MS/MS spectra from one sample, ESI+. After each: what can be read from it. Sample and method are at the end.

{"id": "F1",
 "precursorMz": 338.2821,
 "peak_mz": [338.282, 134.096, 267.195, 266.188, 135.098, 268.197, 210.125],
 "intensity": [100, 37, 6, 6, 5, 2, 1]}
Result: Likely CC(C)(C)CC(C)(C)c1ccc(Nc2ccc(C(C)(C)C)cc2)cc1 (C24H35N, [M+H]+). Class: Benzene and substituted derivatives. Confidence 0.75. Retention time: 11.0 min.
Candidates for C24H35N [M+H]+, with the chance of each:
CC(C)(C)CC(C)(C)c1ccc(Nc2ccc(C(C)(C)C)cc2)cc1 0.75
other 0.25
Assigned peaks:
m/z 134.096 C9H12N+
m/z 210.125 C15H16N+
m/z 266.188 C19H24N+ from *C(C)(C)c1ccc(Nc2ccc(C(C)(C)C)cc2)cc1
m/z 338.282 C24H36N+ precursor

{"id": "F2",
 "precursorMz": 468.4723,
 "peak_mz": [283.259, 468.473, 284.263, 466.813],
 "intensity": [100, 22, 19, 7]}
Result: Tentative composition C30H62NO2+. This scan alone may not settle the call. Some main peaks are unassigned, so the spectrum may be mixed. Retention time: 11.1 min.

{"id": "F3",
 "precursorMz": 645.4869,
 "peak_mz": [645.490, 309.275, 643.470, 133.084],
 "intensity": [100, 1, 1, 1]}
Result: Tentative composition C34H70NaO9+. Another ion of the same compound would help confirm this. Retention time: 11.3 min.

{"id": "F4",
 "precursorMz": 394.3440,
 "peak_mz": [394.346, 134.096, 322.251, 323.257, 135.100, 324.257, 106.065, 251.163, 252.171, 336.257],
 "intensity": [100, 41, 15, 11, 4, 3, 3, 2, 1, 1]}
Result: Likely DODPA, CC(C)(C)CC(C)(C)c1ccc(Nc2ccc(C(C)(C)CC(C)(C)C)cc2)cc1 (C28H43N, [M+H]+). Class: Benzene and substituted derivatives. Confidence 0.70. Retention time: 12.0 min.
Candidates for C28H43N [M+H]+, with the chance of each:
DODPA, CC(C)(C)CC(C)(C)c1ccc(Nc2ccc(C(C)(C)CC(C)(C)C)cc2)cc1 0.70
CCCCCC(C)(C)c1ccc(Nc2ccc(C(C)(C)CCCCC)cc2)cc1 0.12
CCC(C)(C)C(C)(C)c1ccc(Nc2ccc(C(C)(C)C(C)(C)CC)cc2)cc1 0.04
other 0.14
Assigned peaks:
m/z 106.065 C7H8N+
m/z 134.096 C9H12N+
m/z 322.251 C23H32N+ from *C(C)(C)c1ccc(Nc2ccc(C(C)(C)CC(C)(C)C)cc2)cc1
m/z 394.346 C28H44N+ precursor

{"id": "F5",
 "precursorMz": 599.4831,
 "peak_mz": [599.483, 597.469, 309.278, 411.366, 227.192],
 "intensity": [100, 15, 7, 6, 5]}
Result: Tentative composition C35H67O7+. This scan alone may not settle the call. Retention time: 12.3 min.

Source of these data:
Study organism: Homo sapiens
Instrument: maXis
Health: no asthma
Material: child mattress dust
Data set: Mattress Dust
